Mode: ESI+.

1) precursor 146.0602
82.0645	1
84.9511	1
99.0444	1
103.0550	2	C8H7+
104.0456	1
118.0697	2
122.0186	3
127.8969	1
128.0502	22	C9H6N+
129.0563	2
140.0326	1
143.0282	1
144.0418	2
146.0609	100	C9H8NO+ precursor
Assignment: Tentative composition C9H8NO+. A better scan would help confirm this. Confidence 0.84. Observed at 131 s.

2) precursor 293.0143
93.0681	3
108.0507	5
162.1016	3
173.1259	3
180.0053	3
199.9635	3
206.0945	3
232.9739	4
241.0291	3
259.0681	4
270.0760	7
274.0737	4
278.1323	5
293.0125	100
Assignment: Tentative composition C9H10N4NaO2S2+. A better scan would help confirm this. Observed at 132 s.

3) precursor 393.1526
162.0851	7
216.0630	7
216.0889	81	C10H10N5O+
230.1002	7
231.1102	12
240.0860	21	C11H14NO5+
300.1083	67	C14H14N5O3+
301.1060	8
315.1332	8
340.7729	7
361.1233	8	C15H17N6O5+
368.9034	7
375.1447	14
393.1518	100	C16H21N6O6+ precursor
Assignment: Likely formula C16H20N6O6 ([M+H]+, ion C16H21N6O6+). A better scan would help confirm this. Confidence 0.71. Observed at 136 s.
Structure candidates for C16H20N6O6 [M+H]+, most likely first: COC(=O)NC(C(=O)OC)C(O)Cc1c(C)nc2n(C)c3nc[nH]c3c(=O)n12 (28%); not listed (72%)

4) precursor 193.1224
91.0523	11
120.0786	5
128.0482	5
131.0870	7
133.1013	100	C10H13+
134.1040	8
135.0476	5
146.0594	31
147.1148	9
174.0548	11
175.1101	9
193.1234	46	C12H17O2+ precursor
Assignment: The ion is C12H17O2+. A better scan would help confirm this. Confidence 0.97. Observed at 137 s.
Structure candidates for C12H16O2 [M+H]+, most likely first: 8-tricyclo[5.2.1.02,6]dec-4-enyl acetate, CC(=O)OC1CC2CC1C1C=CCC21 (11%); 3a,4,5,5a,6,7,8,9b-octahydro-3H-benzo[g][1]benzofuran-2-one, O=C1CC2CCC3CCCC=C3C2O1 (5%); not listed (84%)

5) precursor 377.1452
93.0162	4
145.0588	3
172.0820	3
173.0792	4
198.0703	6
200.0865	5	C4H14N3O6+
213.0632	5
216.0693	5
216.0885	3	C9H14NO5+
243.0905	49
263.1089	4
359.1407	3
368.1377	4
377.1461	100	C17H21N4O6+ precursor
Assignment: Tentatively Riboflavin, Cc1cc2nc3c(=O)[nH]c(=O)nc-3n(CC(O)C(O)C(O)CO)c2cc1C (C17H20N4O6, [M+H]+). Class: Pteridines and derivatives. Confidence 0.62. Observed at 137 s.
Structure candidates for C17H20N4O6 [M+H]+, most likely first: Riboflavin, Cc1cc2nc3c(=O)[nH]c(=O)nc-3n(CC(O)C(O)C(O)CO)c2cc1C (62%); Cc1cc2nc(-c3nnco3)c(=O)n(CC(O)C(O)C(O)CO)c2cc1C (9%); Cc1cc2nc3[nH]c(=O)n(CC(O)C(O)C(O)CO)c(=O)c3nc2cc1C (8%); not listed (21%)

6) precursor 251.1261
105.0332	16	C7H5O+
107.0495	91	C7H7O+
108.0567	9
112.1098	11
113.1157	12
115.0548	9	C9H7+
122.0717	11
149.0631	11
195.0358	10
226.0956	12
233.1149	23	C12H18NaO3+
235.1514	10
241.1386	14
251.1246	100	C12H20NaO4+ precursor
Assignment: Tentative composition C12H20NaO4+. A better scan would help confirm this. Confidence 0.70. Observed at 138 s.

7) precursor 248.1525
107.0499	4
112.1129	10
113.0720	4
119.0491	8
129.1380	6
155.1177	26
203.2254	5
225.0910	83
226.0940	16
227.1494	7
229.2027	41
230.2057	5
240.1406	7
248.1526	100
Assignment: Low-mass fragments fit 129.1380 C7H17N2+, 112.1129 C7H14N+. Observed at 140 s.

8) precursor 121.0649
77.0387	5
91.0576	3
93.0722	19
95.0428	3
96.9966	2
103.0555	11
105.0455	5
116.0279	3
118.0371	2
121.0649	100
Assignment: Tentative composition C8H9O+. A better scan would help confirm this. Observed at 143 s.

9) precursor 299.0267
108.0491	11
120.0448	16	C7H6NO+
124.0831	10
136.0394	13	C7H6NO2+
146.0782	8
148.0519	42
184.0065	54	C7H6NO3S+
184.9977	11
257.0056	10	C9H9N2O3S2+
257.2449	12
262.7682	9
271.0457	9
279.9213	10
299.0270	100	C10H11N4O3S2+ precursor
Assignment: Likely formula C10H10N4O3S2 ([M+H]+, ion C10H11N4O3S2+). A better scan would help confirm this. Confidence 0.85. Observed at 149 s.
Structure candidates for C10H10N4O3S2 [M+H]+, most likely first: Cc1nnc(NS(=O)(=O)c2ccc(NC=O)cc2)s1 (in silico) (12%); 4-[(5-methyl-1,3,4-thiadiazol-2-yl)sulfamoyl]benzamide, Cc1nnc(NS(=O)(=O)c2ccc(C(N)=O)cc2)s1 (4%); not listed (84%)

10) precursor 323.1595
86.0978	5	C5H12N+
124.0743	18
125.0796	5
136.0767	25	C8H10NO+
164.0480	8
164.0704	100	C9H10NO2+
182.0803	86	C9H12NO3+
183.0786	13
229.0671	4
255.1044	6
Assignment: Tentative composition C16H23N2O5+. Confidence 0.51. Observed at 156 s.

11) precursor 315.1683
83.9311	5
105.0345	11	C7H5O+
149.0603	100	C9H9O2+
150.0645	8
245.0805	4
249.0793	4
315.1673	33	C16H24N2NaO3+ precursor
Assignment: Likely formula C16H24N2O3 ([M+Na]+, ion C16H24N2NaO3+). A better scan would help confirm this. Confidence 0.78. Observed at 158 s.

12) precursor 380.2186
86.0950	10
126.1303	7
142.1228	12	C8H16NO+
187.1442	100	C9H19N2O2+
187.9720	8
188.1504	7
215.1397	79	C10H19N2O3+
216.1263	7
223.0200	11
279.1710	15	C15H23N2O3+
286.0873	7
349.1632	9
365.9948	8
366.1922	15
Assignment: Likely formula C19H29N3O5 ([M+H]+, ion C19H30N3O5+). Confidence 0.79. Observed at 159 s.
Structure candidates for C19H29N3O5 [M+H]+, most likely first: Thr-Ile-Phe, CCC(C)C(NC(=O)C(N)C(C)O)C(=O)NC(Cc1ccccc1)C(=O)O (22%); Thr-Leu-Phe, CC(C)CC(NC(=O)C(N)C(C)O)C(=O)NC(Cc1ccccc1)C(=O)O (10%); CNC(CO)C(=O)NC(CC(C)C)C(=O)NC(Cc1ccccc1)C(=O)O (in silico) (3%); not listed (65%)

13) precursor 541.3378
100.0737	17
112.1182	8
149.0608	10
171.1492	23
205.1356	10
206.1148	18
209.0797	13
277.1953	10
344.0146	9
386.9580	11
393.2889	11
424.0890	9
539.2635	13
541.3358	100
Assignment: Tentative composition C30H45N4O5+. A better scan would help confirm this. Observed at 161 s.

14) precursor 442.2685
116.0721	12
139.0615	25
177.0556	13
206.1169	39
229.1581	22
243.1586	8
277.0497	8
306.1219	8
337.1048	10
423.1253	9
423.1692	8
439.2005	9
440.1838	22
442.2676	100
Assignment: Tentative composition C25H36N3O4+. A better scan would help confirm this. Observed at 162 s.

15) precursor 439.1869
201.0552	36	C12H9O3+
202.0607	10
232.0773	6	C16H10NO+
256.0581	17
263.0670	12	C12H11N2O5+
280.0743	7
291.0667	26	C18H11O4+
323.0946	34
324.0906	9
324.1669	9
350.1370	7	C21H20NO4+
419.2904	8
422.1604	24	C24H24NO6+
439.1893	100	C24H27N2O6+ precursor
Assignment: Tentative composition C24H27N2O6+. A better scan would help confirm this. Confidence 0.74. Observed at 163 s.

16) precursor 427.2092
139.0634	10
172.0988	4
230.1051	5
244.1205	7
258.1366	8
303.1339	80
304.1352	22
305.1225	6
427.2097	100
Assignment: No annotation. Observed at 168 s.

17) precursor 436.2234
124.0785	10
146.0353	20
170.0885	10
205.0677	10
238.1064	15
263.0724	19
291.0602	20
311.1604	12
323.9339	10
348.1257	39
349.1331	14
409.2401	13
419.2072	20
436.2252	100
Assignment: Tentative composition C25H30N3O4+. A better scan would help confirm this. Observed at 170 s.

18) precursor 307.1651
96.0805	10	C6H10N+
120.0479	10
124.0767	100	C7H10NO+
126.0898	18
136.0769	22	C8H10NO+
138.0938	25
164.0717	75	C9H10NO2+
166.0887	31
182.0816	74	C9H12NO3+
184.0703	15
184.0981	78	C9H14NO3+
185.1067	15	C12H13N2+
234.1543	12
249.1490	10	C15H21O3+
Assignment: Tentative composition C16H23N2O4+. Confidence 0.55. Observed at 173 s.

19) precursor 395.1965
80.9518	8
106.0350	11
156.0675	9
159.0074	10
188.9738	9
190.0852	9	C11H12NO2+
212.1090	13
226.1215	53	C15H16NO+
245.0520	10
271.1209	100
272.1316	81
337.0986	23
393.0621	11
395.1964	79	C23H27N2O4+ precursor
Assignment: Tentative composition C23H27N2O4+. Confidence 0.68. Observed at 178 s.

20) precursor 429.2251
139.0620	100	C5H7N4O+
140.0651	8
180.1025	39	C10H14NO2+
181.1060	5
303.1346	15	C16H19N2O4+
303.1713	58	C17H23N2O3+
304.1412	23	C14H18N5O3+
304.1710	9
305.1437	5
427.2108	9
Assignment: Tentative composition C21H29N6O4+. A better scan would help confirm this. Confidence 0.75. Observed at 180 s.

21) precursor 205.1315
152.1652	1
159.0528	1
165.1126	1
178.1200	18	C9H17NNaO+
179.1236	1
196.1300	5
203.0677	1
205.1322	100	C10H18N2NaO+ precursor
Assignment: The ion is C10H18N2NaO+. A better scan would help confirm this. Confidence 0.92. Observed at 182 s.

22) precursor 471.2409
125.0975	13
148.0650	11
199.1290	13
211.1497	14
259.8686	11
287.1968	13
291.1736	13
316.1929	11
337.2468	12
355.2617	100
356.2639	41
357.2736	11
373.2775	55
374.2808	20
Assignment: The ion is C24H39O7S+. A better scan would help confirm this. Much of the strong signal is not assigned to this ion. Observed at 183 s.

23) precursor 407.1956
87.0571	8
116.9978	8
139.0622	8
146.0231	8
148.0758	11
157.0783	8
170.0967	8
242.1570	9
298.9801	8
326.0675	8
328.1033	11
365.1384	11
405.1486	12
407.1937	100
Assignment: Tentative composition C22H28N2NaO4+. This ion alone may not settle the call. Observed at 186 s.

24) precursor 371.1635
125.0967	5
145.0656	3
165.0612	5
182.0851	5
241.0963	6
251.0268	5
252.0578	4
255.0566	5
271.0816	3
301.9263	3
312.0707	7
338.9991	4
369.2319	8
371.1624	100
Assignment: Tentative composition C18H22F2N4NaO+. This ion alone may not settle the call. Observed at 187 s.

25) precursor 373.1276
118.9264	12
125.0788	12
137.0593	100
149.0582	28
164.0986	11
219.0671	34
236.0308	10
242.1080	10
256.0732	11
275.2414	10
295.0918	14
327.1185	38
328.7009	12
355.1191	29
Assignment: Likely formula C20H20O7 ([M+H]+, ion C20H21O7+). Observed at 191 s.

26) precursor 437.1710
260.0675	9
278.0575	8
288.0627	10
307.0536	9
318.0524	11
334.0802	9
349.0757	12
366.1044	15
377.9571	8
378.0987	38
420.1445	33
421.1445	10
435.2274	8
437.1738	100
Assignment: Tentative composition C24H25N2O6+. A better scan would help confirm this. Observed at 192 s.

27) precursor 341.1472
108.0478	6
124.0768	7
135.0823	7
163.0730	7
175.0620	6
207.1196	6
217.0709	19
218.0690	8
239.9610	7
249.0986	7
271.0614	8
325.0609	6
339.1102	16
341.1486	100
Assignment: Tentative composition C17H22N2NaO4+. Observed at 193 s.

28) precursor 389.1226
137.0594	90	C8H9O2+
191.0725	19
193.0665	14
222.0679	12
265.0849	43	C17H13O3+
307.0997	24
325.1080	25	C19H17O5+
327.1263	20
343.1199	30	C19H19O6+
353.0507	12
353.1002	100	C20H17O6+
354.1075	30
369.1733	14
373.1299	12
Assignment: Tentative composition C20H21O8+. Confidence 0.79. Observed at 193 s.

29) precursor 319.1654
132.0825	10
148.0755	63	C9H10NO+
166.0875	100	C9H12NO2+
176.0616	10
190.0825	10
194.0840	79
258.1166	25
273.1601	21	C16H21N2O2+
286.1176	11
291.1700	23	C16H23N2O3+
301.1547	56	C17H21N2O3+
302.1545	25
304.1187	24
319.1658	71	C17H23N2O4+ precursor
Assignment: Likely formula C17H22N2O4 ([M+H]+, ion C17H23N2O4+). A better scan would help confirm this. Confidence 0.84. Observed at 194 s.

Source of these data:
Organism or sample type: Homo sapiens
Instrument: impact
Study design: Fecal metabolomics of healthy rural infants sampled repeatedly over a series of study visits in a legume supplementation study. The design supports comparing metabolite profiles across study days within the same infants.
Extract: ethanol-water (9:1)
Clinical group: healthy
Time: day 24
Material: feces
Method: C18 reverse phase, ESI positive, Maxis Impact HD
Dataset: Malawi Legume Study
Tags: Stool, metabolomics
